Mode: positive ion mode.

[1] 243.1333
x 70.0647 height 100 ann C4H8N+
x 84.0439 height 35 ann C4H6NO+
x 89.0280 height 23
x 116.0697 height 28 ann C5H10NO2+
x 183.1557 height 38
x 227.8989 height 25
x 240.1629 height 28
-> Ion formula probably C11H19N2O4+. Class: Carboxylic acids and derivatives. Estimated probability 0.51. RT = 3.0 min CE 35.

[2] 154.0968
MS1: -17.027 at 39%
x 50.9373 height 7
x 55.0541 height 7 ann C4H7+
x 56.0492 height 9 ann C3H6N+
x 70.0648 height 13 ann C4H8N+
x 82.0520 height 7
x 82.0646 height 8 ann C5H8N+
x 84.0804 height 12 ann C5H10N+
x 127.0575 height 13
x 139.0733 height 8 ann C6H9N3O+•
x 154.0968 height 100 ann precursor
-> Ion formula probably C7H12N3O+. Estimated probability 0.85. RT = 3.1 min CE 35.

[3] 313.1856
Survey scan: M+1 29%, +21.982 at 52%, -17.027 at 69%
x 70.0647 height 100 ann C4H8N+
x 89.0592 height 7
x 115.0859 height 8 ann C5H11N2O+
x 127.0858 height 5 ann C6H11N2O+
x 129.1016 height 11 ann C6H13N2O+
x 139.0494 height 8 ann C6H7N2O2+
x 155.0807 height 13 ann C7H11N2O2+
x 157.0965 height 12 ann C7H13N2O2+
x 183.0755 height 20 ann C8H11N2O3+
x 268.1644 height 8 ann C13H22N3O3+
-> Ion formula probably C14H25N4O4+. Estimated probability 0.63. RT = 3.1 min CE 35.

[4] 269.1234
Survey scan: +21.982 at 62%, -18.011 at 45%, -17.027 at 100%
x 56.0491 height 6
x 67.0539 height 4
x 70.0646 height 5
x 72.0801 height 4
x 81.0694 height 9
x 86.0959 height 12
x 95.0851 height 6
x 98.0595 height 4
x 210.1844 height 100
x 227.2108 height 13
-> The ion is C11H17N4O4+. A better scan would help confirm this. Some main peaks are unassigned, so the spectrum may be mixed. RT = 3.2 min CE 35.

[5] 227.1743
x 57.0697 height 17 ann C4H9+
x 70.0647 height 100 ann C4H8N+
x 72.0803 height 51 ann C4H10N+
x 84.0439 height 22 ann C4H6NO+
x 86.0960 height 12 ann C5H12N+
x 98.0596 height 16 ann C5H8NO+
x 100.1115 height 40 ann C6H14N+
x 112.0865 height 31
x 128.1427 height 57 ann C8H18N+
x 227.1751 height 13 ann precursor
-> Ion formula probably C12H23N2O2+. Estimated probability 0.79. RT = 2.9 min CE 35.

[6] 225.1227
x 70.0646 height 30 ann C4H8N+
x 83.0599 height 100 ann C4H7N2+
x 84.0439 height 41 ann C4H6NO+
x 86.0961 height 41 ann C5H12N+
x 108.1135 height 17
x 112.9094 height 17
x 134.0187 height 22
x 170.8337 height 18
x 175.8395 height 16
x 225.1225 height 26 ann precursor
-> Ion formula probably C11H17N2O3+. Estimated probability 0.70. The spectrum may be mixed. RT = 3.2 min CE 35.

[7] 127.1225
x 53.0382 height 2 ann C4H5+
x 81.0330 height 3
x 81.0443 height 5
x 82.0648 height 3 ann C5H8N+
x 84.0677 height 24
x 85.0756 height 24 ann C4H9N2+
x 97.0755 height 18 ann C5H9N2+
x 98.0833 height 14
x 109.0474 height 2
x 127.1224 height 100 ann precursor
-> [M+H]+ of C7H14N2; best candidate, uncertain: 2-butyl-4,5-dihydro-1H-imidazole, CCCCC1=NCCN1. Estimated probability 0.51. RT = 3.1 min CE 35.
Possible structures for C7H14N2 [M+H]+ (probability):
  2-butyl-4,5-dihydro-1H-imidazole, CCCCC1=NCCN1 0.51
  4-butyl-2,3-dihydro-1H-imidazole, CCCCC1=CNCN1 0.05
  something else 0.44

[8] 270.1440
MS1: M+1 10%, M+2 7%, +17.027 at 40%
x 56.0492 height 16 ann C3H6N+
x 70.0647 height 100 ann C4H8N+
x 71.0681 height 32
x 72.0804 height 25 ann C4H10N+
x 86.0959 height 100 ann C5H12N+
x 114.0541 height 20 ann C5H8NO2+
x 139.0856 height 23 ann C7H11N2O+
x 142.0492 height 22 ann C6H8NO3+
x 171.1120 height 19 ann C8H15N2O2+
x 199.0704 height 22 ann C8H11N2O4+
-> Ion formula probably C12H20N3O4+. Estimated probability 0.61. RT = 3.2 min CE 35.

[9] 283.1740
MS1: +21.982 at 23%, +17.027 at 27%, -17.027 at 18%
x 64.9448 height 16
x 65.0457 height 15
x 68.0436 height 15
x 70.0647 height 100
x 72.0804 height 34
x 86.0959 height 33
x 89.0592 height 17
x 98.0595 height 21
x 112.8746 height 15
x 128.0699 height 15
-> No annotation. RT = 3.0 min CE 35.

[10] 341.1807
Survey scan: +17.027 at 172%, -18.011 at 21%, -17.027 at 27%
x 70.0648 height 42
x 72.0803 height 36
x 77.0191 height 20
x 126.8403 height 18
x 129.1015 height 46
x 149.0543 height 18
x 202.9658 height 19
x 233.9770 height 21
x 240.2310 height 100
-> The ion is C15H25N4O5+. Another ion of the same compound would help confirm this. Some main peaks are unassigned, so the spectrum may be mixed. RT = 3.2 min CE 35.

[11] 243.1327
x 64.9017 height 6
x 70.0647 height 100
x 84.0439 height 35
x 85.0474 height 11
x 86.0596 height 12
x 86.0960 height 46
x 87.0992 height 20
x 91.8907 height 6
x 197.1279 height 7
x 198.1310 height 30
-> No annotation. The spectrum may be mixed. RT = 3.0 min CE 35.

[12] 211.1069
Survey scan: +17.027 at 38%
x 68.0492 height 11 ann C4H6N+
x 70.0647 height 68 ann C4H8N+
x 85.1197 height 5
x 86.0595 height 40 ann C4H8NO+
x 98.0595 height 48 ann C5H8NO+
x 114.0544 height 20 ann C5H8NO2+
x 165.1017 height 18 ann C9H13N2O+
x 193.0967 height 7 ann C10H13N2O2+
x 199.2547 height 6
x 211.1069 height 100 ann precursor
-> Tentatively Cyclic-Pro-hyp, O=C1C2CC(O)CN2C(=O)C2CCCN12 or a related isomer (C10H14N2O3, [M+H]+). Class: Carboxylic acids and derivatives. Estimated probability 0.58. RT = 3.1 min CE 35.
Possible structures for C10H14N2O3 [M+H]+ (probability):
  Cyclic-Pro-hyp, O=C1C2CC(O)CN2C(=O)C2CCCN12 0.58
  something else 0.42

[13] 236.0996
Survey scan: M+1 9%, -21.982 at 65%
x 91.0537 height 8 ann C7H7+
x 116.1367 height 1
x 236.0995 height 100 ann precursor
-> Ion formula probably C9H15N3NaO3+. A better scan would help confirm this. Estimated probability 0.80. RT = 3.2 min CE 35.

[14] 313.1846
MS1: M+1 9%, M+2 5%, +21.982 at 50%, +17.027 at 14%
x 70.0647 height 100 ann C4H8N+
x 89.0592 height 57
x 98.0595 height 37 ann C5H8NO+
x 101.0592 height 36 ann C5H9O2+
x 115.0860 height 11 ann C5H11N2O+
x 126.0543 height 19 ann C6H8NO2+
x 133.0852 height 20
x 151.0959 height 12 ann C6H15O4+
x 157.0963 height 17 ann C7H13N2O2+
x 211.1434 height 12 ann C11H19N2O2+
-> Ion formula probably C14H25N4O4+. A better scan would help confirm this. Estimated probability 0.85. RT = 3.1 min CE 35.
Possible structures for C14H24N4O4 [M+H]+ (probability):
  CC(C)CC(NC(=O)C1CCCN1C=O)C(=O)NCC(N)=O 0.08
  CCC(C)C(NC(=O)C1CCCN1C=O)C(=O)NCC(N)=O (in silico) 0.03
  something else 0.89

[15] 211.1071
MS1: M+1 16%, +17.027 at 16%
x 68.0490 height 10 ann C4H6N+
x 70.0647 height 54 ann C4H8N+
x 86.0595 height 33 ann C4H8NO+
x 98.0594 height 24 ann C5H8NO+
x 114.0543 height 20 ann C5H8NO2+
x 152.1065 height 3 ann C9H14NO+
x 165.1016 height 7 ann C9H13N2O+
x 193.0132 height 2
x 193.0965 height 3 ann C10H13N2O2+
x 211.1068 height 100 ann precursor
-> Tentatively Cyclic-Pro-hyp, O=C1C2CC(O)CN2C(=O)C2CCCN12 or a related isomer (C10H14N2O3, [M+H]+). Class: Carboxylic acids and derivatives. Estimated probability 0.59. RT = 3.1 min CE 35.
Possible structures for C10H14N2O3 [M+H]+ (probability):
  Cyclic-Pro-hyp, O=C1C2CC(O)CN2C(=O)C2CCCN12 0.59
  something else 0.41

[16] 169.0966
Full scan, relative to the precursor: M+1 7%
x 68.0491 height 55 ann C4H6N+
x 76.9274 height 31
x 82.0645 height 36 ann C5H8N+
x 93.0570 height 54 ann C6H7N+•
x 99.0911 height 57 ann C5H11N2+
x 100.0752 height 37 ann C5H10NO+
x 100.0944 height 100
x 110.0591 height 41 ann C6H8NO+
x 125.0702 height 61 ann C6H9N2O+
x 138.0654 height 36
-> The ion is C8H13N2O2+. Estimated probability 0.99. RT = 3.2 min CE 35.

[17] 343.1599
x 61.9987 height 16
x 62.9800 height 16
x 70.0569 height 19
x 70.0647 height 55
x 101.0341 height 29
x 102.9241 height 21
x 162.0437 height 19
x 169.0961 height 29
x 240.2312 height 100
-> Ion formula probably C14H23N4O6+. A better scan would help confirm this. Some main peaks are unassigned, so the spectrum may be mixed. The spectrum may be mixed. RT = 3.1 min CE 35.

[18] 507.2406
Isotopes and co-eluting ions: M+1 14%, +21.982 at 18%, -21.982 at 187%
x 84.0907 height 3
x 152.0307 height 4
x 265.1145 height 100 ann C11H18N2NaO4+
x 306.1053 height 3
-> Ion formula probably C22H36N4NaO8+. A better scan would help confirm this. Estimated probability 0.71. RT = 3.1 min CE 35.

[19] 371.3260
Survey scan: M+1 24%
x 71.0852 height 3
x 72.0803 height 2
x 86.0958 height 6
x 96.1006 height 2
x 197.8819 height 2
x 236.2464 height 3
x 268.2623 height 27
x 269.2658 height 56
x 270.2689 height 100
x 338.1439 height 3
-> The ion is C21H43N2O3+. A better scan would help confirm this. RT = 3.1 min CE 35.

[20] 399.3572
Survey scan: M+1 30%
x 71.0851 height 3
x 296.2935 height 100 ann C19H38NO+
-> [M+H]+ of C23H46N2O3; probably pendecamaine, CCCCCCCCCCCCCCCC(=O)NCCC[N+](C)(C)CC(=O)[O-] or a near isomer. Class: Carboxylic acids and derivatives. Estimated probability 0.81. RT = 2.9 min CE 35.
Possible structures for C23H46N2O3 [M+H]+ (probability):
  pendecamaine, CCCCCCCCCCCCCCCC(=O)NCCC[N+](C)(C)CC(=O)[O-] 0.81
  something else 0.19

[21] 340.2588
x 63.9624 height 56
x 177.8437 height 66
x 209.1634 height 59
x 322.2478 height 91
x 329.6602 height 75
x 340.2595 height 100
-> Ion formula probably C18H34N3O3+. A better scan would help confirm this. RT = 3.2 min CE 35.

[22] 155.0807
x 58.9716 height 6
x 67.0538 height 13 ann C5H7+
x 68.0491 height 7 ann C4H6N+
x 70.0648 height 8 ann C4H8N+
x 110.0594 height 12 ann C6H8NO+
x 113.0703 height 10 ann C5H9N2O+
x 113.8646 height 6
x 124.8444 height 6
x 137.0704 height 12 ann C7H9N2O+
x 155.0808 height 100 ann precursor
-> Ion formula probably C7H11N2O2+. Estimated probability 0.51. The spectrum may be mixed. RT = 3.1 min CE 35.

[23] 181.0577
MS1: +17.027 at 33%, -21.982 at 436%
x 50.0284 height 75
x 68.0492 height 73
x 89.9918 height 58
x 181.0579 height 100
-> Ion formula probably C6H10N2NaO3+. Another ion of the same compound would help confirm this. RT = 3.2 min CE 35.

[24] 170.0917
x 68.0491 height 23 ann C4H6N+
x 71.0601 height 26 ann C3H7N2+
x 80.9686 height 19
x 86.0595 height 32 ann C4H8NO+
x 93.0570 height 35 ann C6H7N+•
x 99.0545 height 36 ann C4H7N2O+
x 100.0751 height 60 ann C5H10NO+
x 125.0703 height 100 ann C6H9N2O+
x 128.0698 height 29 ann C6H10NO2+
x 164.8507 height 21
-> C7H12N3O2+; most likely C7H11N3O2 as [M+H]+. No structure assigned. Estimated probability 0.70. The spectrum may be mixed. RT = 3.1 min CE 35.

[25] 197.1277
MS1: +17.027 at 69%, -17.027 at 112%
x 51.0141 height 27
x 53.9417 height 26
x 61.9551 height 24
x 84.0439 height 100 ann C4H6NO+
x 86.0959 height 28 ann C5H12N+
x 112.0389 height 27 ann C5H6NO2+
x 155.0851 height 29
-> [M+H]+ of C10H16N2O2; best candidate, uncertain: Fasoracetam, O=C1CCC(C(=O)N2CCCCC2)N1. Class: Carboxylic acids and derivatives. Estimated probability 0.61. RT = 3.2 min CE 35.
Possible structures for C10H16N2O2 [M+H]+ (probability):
  Fasoracetam, O=C1CCC(C(=O)N2CCCCC2)N1 0.61
  something else 0.39

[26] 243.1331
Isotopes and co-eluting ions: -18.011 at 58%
x 70.0648 height 50 ann C4H8N+
x 84.0438 height 86 ann C4H6NO+
x 85.8868 height 33
x 86.0960 height 100 ann C5H12N+
x 100.0747 height 37 ann C5H10NO+
x 132.1012 height 33 ann C6H14NO2+
x 178.9588 height 34
x 197.1280 height 36 ann C10H17N2O2+
x 198.0867 height 41 ann C10H14O4+•
x 233.1249 height 32
-> C11H19N2O4+; most likely C11H18N2O4 as [M+H]+. No structure assigned. Class: Carboxylic acids and derivatives. Estimated probability 0.88. RT = 3.2 min CE 35.

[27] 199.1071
x 55.0539 height 18 ann C4H7+
x 68.0491 height 10 ann C4H6N+
x 70.0646 height 14 ann C4H8N+
x 72.0440 height 14 ann C3H6NO+
x 74.0960 height 100 ann C4H12N+
x 82.0648 height 9 ann C5H8N+
x 83.0848 height 9 ann C6H11+
x 86.0960 height 15 ann C5H12N+
x 98.0596 height 10 ann C5H8NO+
x 100.0753 height 14 ann C5H10NO+
-> C9H15N2O3+; most likely C9H14N2O3 as [M+H]+. No structure assigned. Estimated probability 0.71. The spectrum may be mixed. RT = 3.0 min CE 35.

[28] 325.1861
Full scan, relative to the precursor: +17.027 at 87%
x 59.0599 height 67 ann C2H7N2+
x 70.0648 height 100 ann C4H8N+
x 86.0960 height 49 ann C5H12N+
x 277.0490 height 48
-> C15H25N4O4+; most likely C15H24N4O4 as [M+H]+. No structure assigned. A better scan would help confirm this. Estimated probability 0.87. RT = 3.2 min CE 35.
Possible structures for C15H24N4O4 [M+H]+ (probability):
  CC(NC(=O)C1CCCN1C=O)C(=O)NCC(=O)N1CCCC1 (in silico) 0.14
  something else 0.86

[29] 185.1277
x 70.0647 height 58 ann C4H8N+
x 111.0912 height 58 ann C6H11N2+
x 114.0547 height 24 ann C5H8NO2+
x 116.9713 height 96
x 117.9791 height 100
x 139.0858 height 81 ann C7H11N2O+
x 139.9870 height 33
x 140.1063 height 47 ann C8H14NO+
x 140.9952 height 16
x 168.1012 height 49 ann C9H14NO2+
-> Ion formula probably C9H17N2O2+. Estimated probability 0.65. The spectrum may be mixed. RT = 2.9 min CE 35.

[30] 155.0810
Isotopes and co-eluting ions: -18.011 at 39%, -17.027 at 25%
x 70.0647 height 100 ann C4H8N+
x 73.0754 height 24 ann C3H9N2+
x 142.1462 height 28
x 155.0806 height 75 ann precursor
-> C7H11N2O2+; most likely C7H10N2O2 as [M+H]+. No structure assigned. Estimated probability 0.89. RT = 3.0 min CE 35.
Possible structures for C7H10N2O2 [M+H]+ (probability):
  Cyclo-prolylglycine, O=C1NCC(=O)N2CCCC12 0.36
  something else 0.64

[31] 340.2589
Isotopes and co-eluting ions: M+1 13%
x 69.0696 height 13 ann C5H9+
x 70.0648 height 13 ann C4H8N+
x 96.0803 height 41 ann C6H10N+
x 113.1066 height 21 ann C6H13N2+
x 114.0907 height 61 ann C6H12NO+
x 209.1641 height 58 ann C12H21N2O+
x 226.1912 height 7
x 227.1744 height 21 ann C12H23N2O2+
x 322.2476 height 100 ann C18H32N3O2+
x 340.2585 height 95 ann precursor
-> Likely O=C1CCCCCNC(=O)CCCCCNC(=O)CCCCCN1 (C18H33N3O3, [M+H]+). Class: Lactams. Estimated probability 0.75. RT = 3.1 min CE 35.
Possible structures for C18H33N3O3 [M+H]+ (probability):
  O=C1CCCCCNC(=O)CCCCCNC(=O)CCCCCN1 0.75
  something else 0.25

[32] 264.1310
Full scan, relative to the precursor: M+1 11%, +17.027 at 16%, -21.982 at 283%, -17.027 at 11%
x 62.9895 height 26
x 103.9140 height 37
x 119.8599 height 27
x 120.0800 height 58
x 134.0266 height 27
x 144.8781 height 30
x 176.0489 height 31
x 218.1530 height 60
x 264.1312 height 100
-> The ion is C11H19N3NaO3+. Another ion of the same compound would help confirm this. Some main peaks are unassigned, so the spectrum may be mixed. RT = 3.0 min CE 35.

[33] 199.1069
x 55.0538 height 20 ann C4H7+
x 68.0491 height 16 ann C4H6N+
x 72.0439 height 12 ann C3H6NO+
x 74.0960 height 100 ann C4H12N+
x 82.0647 height 17 ann C5H8N+
x 98.0595 height 11 ann C5H8NO+
x 100.0752 height 31 ann C5H10NO+
x 114.0544 height 56 ann C5H8NO2+
x 142.0494 height 19 ann C6H8NO3+
x 199.1071 height 16 ann precursor
-> C9H15N2O3+; most likely C9H14N2O3 as [M+H]+. No structure assigned. Estimated probability 0.83. The spectrum may be mixed. RT = 2.9 min CE 35.

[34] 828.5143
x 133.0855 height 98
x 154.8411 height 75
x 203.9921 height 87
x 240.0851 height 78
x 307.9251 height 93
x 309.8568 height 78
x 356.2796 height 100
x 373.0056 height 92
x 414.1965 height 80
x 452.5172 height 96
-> Ion formula probably C36H78NO19+. A better scan would help confirm this. RT = 3.0 min CE 35.

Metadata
Source: Homo sapiens
Instrument: Obitrap ID-X Tribrid
Decomposition stage: Fresh
Method: HILIC, positive ESI, metabolomics
Material: tibial bone
Time: 2-10 days (fresh, pre-placement)
Clinical group: deceased body donor
Dataset: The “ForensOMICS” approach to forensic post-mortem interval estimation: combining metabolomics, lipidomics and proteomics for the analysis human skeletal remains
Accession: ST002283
